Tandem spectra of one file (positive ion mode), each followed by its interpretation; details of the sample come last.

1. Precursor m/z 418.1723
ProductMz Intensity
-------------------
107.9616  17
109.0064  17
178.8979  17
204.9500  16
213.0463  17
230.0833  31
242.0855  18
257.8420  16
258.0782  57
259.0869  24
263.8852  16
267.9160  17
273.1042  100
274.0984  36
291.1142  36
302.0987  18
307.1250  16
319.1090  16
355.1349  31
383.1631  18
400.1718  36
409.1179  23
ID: Ion C24H24N3O4+, likely [M+H]+ of C24H23N3O4; structure open. This scan alone may not settle the call. RT 5.0 min.
Peaks: m/z 230.0833 C13H12NO3+ | m/z 258.0782 C14H12NO4+ | m/z 259.0869 C17H11N2O+ | m/z 273.1042 C18H13N2O+ | m/z 274.0984 C17H12N3O+ | m/z 302.0987 C23H12N+ | m/z 307.1250 C22H15N2+ | m/z 319.1090 C19H15N2O3+

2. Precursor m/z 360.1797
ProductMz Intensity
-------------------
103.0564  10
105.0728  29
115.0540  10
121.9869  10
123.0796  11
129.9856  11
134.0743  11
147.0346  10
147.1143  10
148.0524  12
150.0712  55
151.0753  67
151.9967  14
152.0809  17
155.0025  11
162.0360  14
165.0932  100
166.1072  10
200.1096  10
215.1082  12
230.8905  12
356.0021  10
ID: Tentatively N-(3,4-Dimethoxyphenethyl)-2-(3,4-dimethoxyphenyl)acetamide, COc1ccc(CCNC(=O)Cc2ccc(OC)c(OC)c2)cc1OC or a related isomer (C20H25NO5, [M+H]+). RT 4.2 min.
Structure candidates for C20H25NO5 [M+H]+, most likely first: N-(3,4-Dimethoxyphenethyl)-2-(3,4-dimethoxyphenyl)acetamide, COc1ccc(CCNC(=O)Cc2ccc(OC)c(OC)c2)cc1OC (0.13) | CCOc1ccc(OCC(=O)NCCc2ccc(OC)c(OC)c2)cc1 (0.03) | something else (0.84)
Peaks: m/z 103.0564 C8H7+ | m/z 115.0540 C9H7+ | m/z 123.0796 C8H11O+ | m/z 151.0753 C9H11O2+ | m/z 165.0932 C10H13O2+ | m/z 166.1072 C6H16NO4+ | m/z 200.1096 C13H14NO+ | m/z 215.1082 C14H15O2+

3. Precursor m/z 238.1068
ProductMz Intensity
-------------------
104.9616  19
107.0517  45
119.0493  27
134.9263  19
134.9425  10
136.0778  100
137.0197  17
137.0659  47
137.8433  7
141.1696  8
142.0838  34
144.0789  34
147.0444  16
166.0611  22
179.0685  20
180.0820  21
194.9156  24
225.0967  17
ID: Ion C12H16NO4+, likely [M+H]+ of C12H15NO4; structure open. Much of the strong signal is not assigned to this ion. RT 3.4 min.

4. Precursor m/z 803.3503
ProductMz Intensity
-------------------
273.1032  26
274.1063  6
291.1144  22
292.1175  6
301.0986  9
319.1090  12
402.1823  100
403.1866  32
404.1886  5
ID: Tentatively COc1cccc(-c2nc(C(=O)NCC3CCCO3)cc3c2[nH]c2ccccc23)c1 or a related isomer (C24H23N3O3, [2M+H]+). This ion alone may not settle the call. RT 5.5 min.
Peaks: m/z 273.1032 C18H13N2O+

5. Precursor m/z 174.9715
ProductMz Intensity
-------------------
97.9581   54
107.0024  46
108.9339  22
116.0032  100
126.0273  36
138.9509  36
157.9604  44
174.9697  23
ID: Tentative formulas, best first: C5H4ClN2OS+ (score 0.22, explains 51%). Mass differences fit 2 H2O to 138.9509. RT 0.7 min.

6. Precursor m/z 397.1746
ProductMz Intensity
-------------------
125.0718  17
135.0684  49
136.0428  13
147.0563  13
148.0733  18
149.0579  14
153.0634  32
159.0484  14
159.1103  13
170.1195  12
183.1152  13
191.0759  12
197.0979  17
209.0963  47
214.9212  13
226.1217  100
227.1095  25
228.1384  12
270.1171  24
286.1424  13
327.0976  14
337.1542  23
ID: Best ion formula, uncertain: C22H25N2O5+. This scan alone may not settle the call. RT 4.2 min.
Peaks: m/z 125.0718 C6H9N2O+ | m/z 147.0563 C8H7N2O+ | m/z 149.0579 C4H9N2O4+ | m/z 170.1195 C9H16NO2+ | m/z 197.0979 C14H13O+ | m/z 209.0963 C15H13O+ | m/z 226.1217 C15H16NO+ | m/z 227.1095 C15H15O2+ | m/z 228.1384 C15H18NO+ | m/z 286.1424 C17H20NO3+ | m/z 327.0976 C17H15N2O5+ | m/z 337.1542 C20H21N2O3+

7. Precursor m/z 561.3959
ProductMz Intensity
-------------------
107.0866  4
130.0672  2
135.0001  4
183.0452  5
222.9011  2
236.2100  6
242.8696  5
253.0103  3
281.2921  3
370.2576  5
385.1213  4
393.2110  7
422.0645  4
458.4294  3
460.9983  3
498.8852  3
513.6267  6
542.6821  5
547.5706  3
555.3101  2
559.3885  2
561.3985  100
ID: Best ion formula, uncertain: C28H58NaO9+. RT 6.4 min.

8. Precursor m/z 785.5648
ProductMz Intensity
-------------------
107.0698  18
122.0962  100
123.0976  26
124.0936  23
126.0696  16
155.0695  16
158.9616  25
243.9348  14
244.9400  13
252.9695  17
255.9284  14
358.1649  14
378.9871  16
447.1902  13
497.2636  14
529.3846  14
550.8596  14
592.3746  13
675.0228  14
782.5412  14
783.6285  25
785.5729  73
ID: Fragments with one fitting formula: 107.0698 C4H11O3+. RT 8.2 min.

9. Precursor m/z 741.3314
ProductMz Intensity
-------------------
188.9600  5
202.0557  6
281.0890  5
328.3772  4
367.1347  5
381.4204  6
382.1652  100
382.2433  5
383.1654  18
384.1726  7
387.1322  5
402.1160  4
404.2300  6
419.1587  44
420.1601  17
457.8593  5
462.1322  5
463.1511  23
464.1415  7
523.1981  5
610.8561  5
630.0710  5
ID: Tentatively N-(3,4-Dimethoxyphenethyl)-2-(3,4-dimethoxyphenyl)acetamide, COc1ccc(CCNC(=O)Cc2ccc(OC)c(OC)c2)cc1OC or a related isomer (C20H25NO5, [2M+Na]+). This ion alone may not settle the call. RT 4.2 min.
Peaks: m/z 202.0557 C4H12NO8+ | m/z 382.2433 C17H36NO8+ | m/z 462.1322 C27H21NNaO5+

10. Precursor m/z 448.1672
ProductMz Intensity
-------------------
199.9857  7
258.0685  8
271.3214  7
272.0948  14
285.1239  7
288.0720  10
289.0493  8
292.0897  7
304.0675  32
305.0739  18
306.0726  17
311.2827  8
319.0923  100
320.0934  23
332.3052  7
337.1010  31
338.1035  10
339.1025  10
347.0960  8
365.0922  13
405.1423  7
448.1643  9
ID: Tentative formulas, best first: C25H26N3O3S+ (score 0.08, explains 89%). RT 5.8 min.

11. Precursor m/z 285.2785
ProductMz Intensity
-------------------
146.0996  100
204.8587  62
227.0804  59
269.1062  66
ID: Best ion formula, uncertain: C18H37O2+. Much of the strong signal is not assigned to this ion. RT 8.0 min.

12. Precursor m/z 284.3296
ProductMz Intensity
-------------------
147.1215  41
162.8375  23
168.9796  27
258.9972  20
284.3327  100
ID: Best ion formula, uncertain: C19H42N+. Much of the strong signal is not assigned to this ion. RT 6.1 min.

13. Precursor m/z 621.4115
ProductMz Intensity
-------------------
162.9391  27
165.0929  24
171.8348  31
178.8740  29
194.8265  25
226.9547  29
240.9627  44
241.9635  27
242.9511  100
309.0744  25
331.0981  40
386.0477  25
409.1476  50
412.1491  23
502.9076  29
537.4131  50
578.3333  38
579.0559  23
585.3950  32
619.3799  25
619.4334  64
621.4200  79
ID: Mass differences fit 2 H2O to 585.3950. RT 7.3 min.

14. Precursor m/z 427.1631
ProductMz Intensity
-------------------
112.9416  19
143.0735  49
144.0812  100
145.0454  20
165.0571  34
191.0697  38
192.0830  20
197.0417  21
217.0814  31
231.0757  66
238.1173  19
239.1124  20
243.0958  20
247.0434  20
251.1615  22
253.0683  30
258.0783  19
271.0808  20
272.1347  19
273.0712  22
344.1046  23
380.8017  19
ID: [M+Na]+ of C24H24N2O4; probably Cc1cc(OC(C)C(=O)NCCc2c[nH]c3ccccc23)c2c(C)cc(=O)oc2c1 or a near isomer. Likely class: Coumarins and derivatives. This ion alone may not settle the call. RT 5.2 min.
Peaks: m/z 144.0812 C10H10N+ | m/z 192.0830 C14H10N+ | m/z 258.0783 C14H12NO4+

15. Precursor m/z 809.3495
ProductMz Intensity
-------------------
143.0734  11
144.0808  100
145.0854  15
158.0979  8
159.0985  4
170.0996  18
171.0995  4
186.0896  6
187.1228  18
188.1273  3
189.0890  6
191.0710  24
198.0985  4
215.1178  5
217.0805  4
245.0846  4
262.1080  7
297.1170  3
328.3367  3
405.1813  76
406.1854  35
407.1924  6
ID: Tentatively Cc1cc(OC(C)C(=O)NCCc2c[nH]c3ccccc23)c2c(C)cc(=O)oc2c1 or a related isomer (C24H24N2O4, [2M+H]+). This ion alone may not settle the call. RT 5.2 min.
Peaks: m/z 144.0808 C10H10N+ | m/z 158.0979 C11H12N+ | m/z 187.1228 C12H15N2+ | m/z 189.0890 C7H13N2O4+ | m/z 191.0710 C11H11O3+ | m/z 198.0985 C6H16NO6+ | m/z 215.1178 C13H15N2O+ | m/z 245.0846 C15H9N4+ | m/z 262.1080 C14H16NO4+

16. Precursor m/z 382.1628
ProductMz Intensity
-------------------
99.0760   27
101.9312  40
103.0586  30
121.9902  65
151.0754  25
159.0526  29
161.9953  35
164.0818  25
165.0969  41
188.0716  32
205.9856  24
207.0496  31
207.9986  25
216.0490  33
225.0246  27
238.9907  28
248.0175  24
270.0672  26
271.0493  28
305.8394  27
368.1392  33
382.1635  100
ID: Ion formula C20H25NNaO5+; adduct and structure open. This ion alone may not settle the call. Much of the strong signal is not assigned to this ion. RT 4.3 min.

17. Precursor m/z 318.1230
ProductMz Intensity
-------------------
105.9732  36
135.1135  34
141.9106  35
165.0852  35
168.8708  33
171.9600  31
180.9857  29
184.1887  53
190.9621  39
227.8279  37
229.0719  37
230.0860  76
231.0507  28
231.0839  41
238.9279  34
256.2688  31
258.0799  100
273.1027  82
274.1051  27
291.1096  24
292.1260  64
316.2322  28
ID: Best ion formula, uncertain: C19H16N3O2+. Much of the strong signal is not assigned to this ion. RT 5.0 min.

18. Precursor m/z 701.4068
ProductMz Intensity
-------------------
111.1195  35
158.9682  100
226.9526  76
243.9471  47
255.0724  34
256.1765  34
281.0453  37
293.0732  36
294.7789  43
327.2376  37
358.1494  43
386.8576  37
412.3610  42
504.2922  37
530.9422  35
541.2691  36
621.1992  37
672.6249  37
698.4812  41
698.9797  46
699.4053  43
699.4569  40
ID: Best ion formula, uncertain: C42H63KO4P+. This ion alone may not settle the call. Much of the strong signal is not assigned to this ion. RT 8.4 min.

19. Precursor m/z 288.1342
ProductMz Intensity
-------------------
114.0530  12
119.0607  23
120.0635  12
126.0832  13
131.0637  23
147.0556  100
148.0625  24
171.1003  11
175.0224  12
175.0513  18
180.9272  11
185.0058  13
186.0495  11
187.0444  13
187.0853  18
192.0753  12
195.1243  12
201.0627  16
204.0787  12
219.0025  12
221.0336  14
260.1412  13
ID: Mass differences fit CO to 260.1412, C6H10O5 to 126.0832. RT 4.1 min.

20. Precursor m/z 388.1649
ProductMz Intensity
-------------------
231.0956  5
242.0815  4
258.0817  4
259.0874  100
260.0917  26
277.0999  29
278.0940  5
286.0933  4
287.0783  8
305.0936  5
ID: Ion C23H22N3O3+, likely [M+H]+ of C23H21N3O3; structure open. This scan alone may not settle the call. RT 5.0 min.
Peaks: m/z 259.0874 C17H11N2O+

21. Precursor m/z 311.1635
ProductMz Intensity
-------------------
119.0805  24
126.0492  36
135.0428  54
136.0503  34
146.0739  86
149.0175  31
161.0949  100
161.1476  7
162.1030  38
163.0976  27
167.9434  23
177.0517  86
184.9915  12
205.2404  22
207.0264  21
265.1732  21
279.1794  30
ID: Tentatively Avobenzone, COc1ccc(C(=O)CC(=O)c2ccc(C(C)(C)C)cc2)cc1 or a related isomer (C20H22O3, [M+H]+). Much of the strong signal is not assigned to this ion. RT 7.0 min.

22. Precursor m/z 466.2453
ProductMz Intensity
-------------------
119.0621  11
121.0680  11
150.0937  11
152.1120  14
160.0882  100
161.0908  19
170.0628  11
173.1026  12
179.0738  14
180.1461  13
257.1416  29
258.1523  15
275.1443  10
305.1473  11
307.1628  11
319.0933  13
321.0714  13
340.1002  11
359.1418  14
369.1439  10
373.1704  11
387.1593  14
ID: Best ion formula, uncertain: C25H32N5O4+. RT 4.9 min.
Structure candidates for C25H31N5O4 [M+H]+, most likely first: COc1ccc(CCNC(=O)C(NC(=O)N2CCn3c2nc2ccccc23)C(C)C)cc1OC (0.32) | COc1cccc(C(O)C(NC(C)=O)C(=O)NC2CCN(c3nc(C)cc(C)c3C#N)CC2)c1 (in silico) (0.03) | something else (0.65)
Peaks: m/z 119.0621 C7H7N2+ | m/z 150.0937 C9H12NO+ | m/z 160.0882 C9H10N3+ | m/z 173.1026 C6H13N4O2+ | m/z 180.1461 C5H18N5O2+ | m/z 257.1416 C14H17N4O+ | m/z 258.1523 C16H20NO2+ | m/z 275.1443 C20H19O+ | m/z 305.1473 C16H21N2O4+ | m/z 307.1628 C16H23N2O4+ | m/z 359.1418 C22H19N2O3+ | m/z 373.1704 C22H21N4O2+

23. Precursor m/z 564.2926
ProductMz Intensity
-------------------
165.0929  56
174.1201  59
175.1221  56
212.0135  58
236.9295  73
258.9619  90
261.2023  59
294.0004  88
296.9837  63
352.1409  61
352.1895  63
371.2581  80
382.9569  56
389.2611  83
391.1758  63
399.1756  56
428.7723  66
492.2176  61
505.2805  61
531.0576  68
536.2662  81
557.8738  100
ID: Ion formula C32H39N5NaO3+; adduct and structure open. This ion alone may not settle the call. RT 4.7 min.

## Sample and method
MS platform: maXis
Study design: Spectral library of NIH Natural Product Library compounds, each acquired as a single pure compound at 10 µM in methanol by LC-MS/MS. There is no biological comparison; the runs serve as reference spectra.
Method: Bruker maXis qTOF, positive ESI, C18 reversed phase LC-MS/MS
Run type: standard
Data set: NIH Natural Products Library
